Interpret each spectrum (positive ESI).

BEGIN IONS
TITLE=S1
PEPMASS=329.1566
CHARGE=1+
104.992 4
123.042 9 C5H8NaO2+
125.021 3 C4H6NaO3+
132.987 3
137.057 22 C6H10NaO2+
138.065 4
165.052 4 C7H10NaO3+
181.084 9 C8H14NaO3+
183.063 24 C7H12NaO4+
197.078 14 C8H14NaO4+
221.040 2
239.089 4 C10H16NaO5+ (C4H10O2 lost)
247.055 7
247.091 4
255.120 46 C11H20NaO5+ (C3H6O2 lost)
256.124 4
261.071 8
287.124 4
289.066 8
289.103 10
289.140 8
329.157 100 C14H26NaO7+ precursor
END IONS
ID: Likely formula C14H26O7 ([M+Na]+, ion C14H26NaO7+). Eluted at 10.7 min.

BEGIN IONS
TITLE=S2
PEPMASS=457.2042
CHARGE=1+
121.063 17 C6H10NaO+
123.042 100 C5H8NaO2+
125.021 11 C4H6NaO3+
137.057 86 C6H10NaO2+
165.052 13 C7H10NaO3+
179.068 16 C8H12NaO3+
181.084 23 C8H14NaO3+
193.084 22 C9H14NaO3+
195.099 13 C9H16NaO3+
197.079 32 C8H14NaO4+
209.079 17 C9H14NaO4+
211.094 10 C9H16NaO4+
223.094 11 C10H16NaO4+
237.110 13 C11H18NaO4+
251.126 8 C12H20NaO4+
253.105 20 C11H18NaO5+
253.140 9 C12H22NaO4+
255.121 14 C11H20NaO5+
267.120 22 C12H20NaO5+
325.162 9 C15H26NaO6+
327.142 17 C14H24NaO7+
457.204 18 C20H34NaO10+ precursor
END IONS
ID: Likely formula C20H34O10 ([M+Na]+, ion C20H34NaO10+). Eluted at 10.7 min.

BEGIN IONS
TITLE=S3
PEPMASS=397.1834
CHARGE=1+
121.062 15 C6H10NaO+
123.042 65 C5H8NaO2+
137.057 36 C6H10NaO2+
179.104 10 C9H16NaO2+
181.084 15 C8H14NaO3+
193.084 37 C9H14NaO3+
195.099 9 C9H16NaO3+
197.078 11 C8H14NaO4+
207.099 36 C10H16NaO3+
209.079 94 C9H14NaO4+
223.094 16 C10H16NaO4+
237.110 42 C11H18NaO4+
239.089 15 C10H16NaO5+
253.105 9 C11H18NaO5+
261.071 12
265.105 12 C12H18NaO5+
267.121 43 C12H20NaO5+
283.115 11 C12H20NaO6+
323.147 12 C15H24NaO6+ (C3H6O2 lost)
329.156 25 C14H26NaO7+ (C4H4O lost)
357.151 9
397.183 100 C18H30NaO8+ precursor
END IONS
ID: Likely formula C18H30O8 ([M+Na]+, ion C18H30NaO8+). Eluted at 10.7 min.

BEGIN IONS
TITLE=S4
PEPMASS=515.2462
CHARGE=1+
121.062 13 C6H10NaO+
123.042 100 C5H8NaO2+
137.057 53 C6H10NaO2+
177.089 9 C9H14NaO2+
179.068 11 C8H12NaO3+
181.084 34 C8H14NaO3+
193.083 18 C9H14NaO3+
195.099 27 C9H16NaO3+
197.078 30 C8H14NaO4+
209.079 10 C9H14NaO4+
211.094 17 C9H16NaO4+
221.115 8 C11H18NaO3+
223.094 10 C10H16NaO4+
237.110 30 C11H18NaO4+
251.125 14 C12H20NaO4+
253.105 15 C11H18NaO5+
255.120 19 C11H20NaO5+
267.121 12 C12H20NaO5+
311.147 17 C14H24NaO6+
325.163 10 C15H26NaO6+
385.183 15 C17H30NaO8+
515.246 16 C23H40NaO11+ precursor
END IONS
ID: Likely formula C23H40O11 ([M+Na]+, ion C23H40NaO11+). A better scan would help confirm this. Eluted at 10.7 min.

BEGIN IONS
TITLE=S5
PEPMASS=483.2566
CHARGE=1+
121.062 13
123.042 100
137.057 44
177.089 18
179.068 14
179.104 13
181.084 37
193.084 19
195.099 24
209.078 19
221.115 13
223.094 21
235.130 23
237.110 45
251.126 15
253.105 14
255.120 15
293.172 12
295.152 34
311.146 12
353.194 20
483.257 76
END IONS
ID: Tentative formulas, best first: C23H40NaO9+ (score 0.27, explains 100%). Eluted at 10.7 min.

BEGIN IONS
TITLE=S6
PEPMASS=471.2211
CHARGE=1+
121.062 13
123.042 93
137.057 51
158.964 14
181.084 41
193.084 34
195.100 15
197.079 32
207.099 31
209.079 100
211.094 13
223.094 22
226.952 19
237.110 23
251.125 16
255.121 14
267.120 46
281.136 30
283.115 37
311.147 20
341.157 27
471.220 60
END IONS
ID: Tentative formulas, best first: C21H36NaO10+ (score 0.23, explains 93%). Eluted at 10.7 min.

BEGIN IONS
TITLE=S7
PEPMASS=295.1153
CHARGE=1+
104.992 42
123.042 42 C5H8NaO2+
125.021 4 C4H6NaO3+
137.057 9 C6H10NaO2+
158.964 74
165.089 5 C8H14NaO2+
172.980 13
173.019 4
177.089 10 C9H14NaO2+
179.068 19 C8H12NaO3+
181.083 15 C8H14NaO3+
186.995 16
195.099 38 C9H16NaO3+
207.099 6 C10H16NaO3+ (C3H4O3 lost)
213.011 5
221.115 8 C11H18NaO3+ (C2H2O3 lost)
226.952 7
235.131 7
237.110 99 C11H18NaO4+ (C2H2O2 lost)
238.113 4
253.105 10 C11H18NaO5+ (C2H2O lost)
295.115 100 C13H20NaO6+ precursor
END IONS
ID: Tentative composition C13H20NaO6+. Eluted at 10.7 min.

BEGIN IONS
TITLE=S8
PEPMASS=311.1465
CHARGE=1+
107.967 6
121.062 7 C6H10NaO+
123.042 43 C5H8NaO2+
135.003 5
137.057 26 C6H10NaO2+
158.964 6
164.081 4
175.034 28
179.068 11 C8H12NaO3+
181.084 46 C8H14NaO3+
193.084 9 C9H14NaO3+
195.099 5 C9H16NaO3+
197.078 5 C8H14NaO4+
203.029 9
223.094 5 C10H16NaO4+ (C4H8O2 lost)
229.006 5
237.110 21 C11H18NaO4+ (C3H6O2 lost)
253.105 7 C11H18NaO5+ (C3H6O lost)
253.141 6 C12H22NaO4+ (C2H2O2 lost)
269.136 5 C12H22NaO5+ (C2H2O lost)
271.115 4 C11H20NaO6+ (C3H4 lost)
311.147 100 C14H24NaO6+ precursor
END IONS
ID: Likely formula C14H24O6 ([M+Na]+, ion C14H24NaO6+). Eluted at 10.7 min.

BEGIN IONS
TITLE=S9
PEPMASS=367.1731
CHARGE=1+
107.967 9
121.062 16 C6H10NaO+
123.042 91 C5H8NaO2+
125.021 9 C4H6NaO3+
137.057 54 C6H10NaO2+
163.073 8 C8H12NaO2+
172.980 14
177.089 9 C9H14NaO2+
179.068 29 C8H12NaO3+
181.083 22 C8H14NaO3+
191.029 31
193.084 24 C9H14NaO3+
197.078 9 C8H14NaO4+
209.079 15 C9H14NaO4+
237.110 72 C11H18NaO4+
253.105 9 C11H18NaO5+
265.141 9 C13H22NaO4+
293.136 21 C14H22NaO5+ (C3H6O2 lost)
307.152 9 C15H24NaO5+ (C2H4O2 lost)
325.163 10 C15H26NaO6+ (C2H2O lost)
327.140 8 C14H24NaO7+ (C3H4 lost)
367.173 100 C17H28NaO7+ precursor
END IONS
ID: Likely formula C17H28O7 ([M+Na]+, ion C17H28NaO7+). Eluted at 10.7 min.

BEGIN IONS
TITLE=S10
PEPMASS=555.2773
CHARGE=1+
104.992 14
123.042 100 C5H8NaO2+
137.057 41 C6H10NaO2+
177.089 15 C9H14NaO2+
179.068 27 C8H12NaO3+
181.084 41 C8H14NaO3+
186.995 21
193.084 30 C9H14NaO3+
195.099 28 C9H16NaO3+
197.078 24 C8H14NaO4+
200.952 15 C2HO11+
209.079 29 C9H14NaO4+
223.094 17 C10H16NaO4+
237.110 35 C11H18NaO4+
251.126 23 C12H20NaO4+
253.105 19 C11H18NaO5+
254.983 18
267.120 15 C12H20NaO5+
295.152 22 C14H24NaO5+
311.147 20 C14H24NaO6+
425.215 21 C20H34NaO8+
555.277 38 C26H44NaO11+ precursor
END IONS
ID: Likely formula C26H44O11 ([M+Na]+, ion C26H44NaO11+). Eluted at 10.8 min.

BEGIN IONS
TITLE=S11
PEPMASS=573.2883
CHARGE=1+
123.042 100 C5H8NaO2+
137.057 42 C6H10NaO2+
165.052 11 C7H10NaO3+
179.104 14 C9H16NaO2+
181.084 54 C8H14NaO3+
183.063 12 C7H12NaO4+
193.084 14 C9H14NaO3+
195.099 36 C9H16NaO3+
197.078 40 C8H14NaO4+
211.094 12 C9H16NaO4+
235.131 13 C12H20NaO3+
237.110 33 C11H18NaO4+
253.105 17 C11H18NaO5+
253.141 20 C12H22NaO4+
255.121 24 C11H20NaO5+
267.120 12 C12H20NaO5+
269.136 15 C12H22NaO5+
295.152 19 C14H24NaO5+
311.146 21 C14H24NaO6+
329.157 11 C14H26NaO7+
443.227 19
573.287 22 C26H46NaO12+ precursor
END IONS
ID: Tentative composition C26H46NaO12+. This ion alone may not settle the call. Eluted at 10.8 min.

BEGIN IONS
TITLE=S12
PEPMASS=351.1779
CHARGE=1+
123.042 24 C5H8NaO2+
137.058 6 C6H10NaO2+
172.980 7
175.034 6
177.089 8 C9H14NaO2+
179.068 15 C8H12NaO3+
181.084 10 C8H14NaO3+
193.084 10 C9H14NaO3+
221.115 6 C11H18NaO3+
223.094 5 C10H16NaO4+
233.115 6 C12H18NaO3+
237.110 14 C11H18NaO4+
283.115 7 C12H20NaO6+ (C5H8 lost)
291.120 9 C14H20NaO5+ (C3H8O lost)
291.157 9 C15H24NaO4+ (C2H4O2 lost)
293.136 29 C14H22NaO5+ (C3H6O lost)
309.131 20 C14H22NaO6+ (C3H6 lost)
309.167 6 C15H26NaO5+ (C2H2O lost)
310.135 9
311.109 7
311.147 12 C14H24NaO6+ (C3H4 lost)
351.178 100 C17H28NaO6+ precursor
END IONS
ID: Likely formula C17H28O6 ([M+Na]+, ion C17H28NaO6+). Eluted at 10.8 min.

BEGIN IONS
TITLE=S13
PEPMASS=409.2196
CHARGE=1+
123.042 35 C5H8NaO2+
137.057 14 C6H10NaO2+
177.089 19 C9H14NaO2+
179.068 13 C8H12NaO3+
179.105 13 C9H16NaO2+
181.084 16 C8H14NaO3+
191.029 28
193.084 13 C9H14NaO3+
195.099 10 C9H16NaO3+
205.045 13
209.079 20 C9H14NaO4+
223.094 15 C10H16NaO4+
237.110 29 C11H18NaO4+
277.141 9 C14H22NaO4+
279.120 8 C13H20NaO5+
291.157 8 C15H24NaO4+
293.135 8 C14H22NaO5+
295.151 12 C14H24NaO5+
341.158 17 C15H26NaO7+ (C5H8 lost)
349.199 11 C18H30NaO5+ (C2H4O2 lost)
351.178 12 C17H28NaO6+ (C3H6O lost)
409.220 100 C20H34NaO7+ precursor
END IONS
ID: Likely formula C20H34O7 ([M+Na]+, ion C20H34NaO7+). A better scan would help confirm this. Eluted at 10.8 min.

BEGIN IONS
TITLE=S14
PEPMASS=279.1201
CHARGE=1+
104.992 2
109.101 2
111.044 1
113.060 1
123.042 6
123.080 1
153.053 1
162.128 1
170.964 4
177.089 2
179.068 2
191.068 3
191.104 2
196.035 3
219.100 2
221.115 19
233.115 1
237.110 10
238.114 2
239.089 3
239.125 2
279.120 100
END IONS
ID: Tentative formulas, best first: C13H20NaO5+ (score 0.31, explains 83%). Neutral losses: C2H2O to 237.110. By mass alone: 123.080 C8H11O+, 113.060 C6H9O2+, 111.044 C6H7O2+, 109.101 C8H13+. Eluted at 10.8 min.

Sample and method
Organism: Mitsuaria sp. BK037
Instrument: Q Exactive
Preparation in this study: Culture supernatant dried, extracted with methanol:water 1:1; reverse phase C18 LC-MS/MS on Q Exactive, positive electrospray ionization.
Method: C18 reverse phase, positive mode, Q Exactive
Strain: Mitsuaria sp. BK037
Medium: R2A
Extract: methanol-water (1:1)
Material: culture supernatant
Study: Populus trees 153 microbial isolates
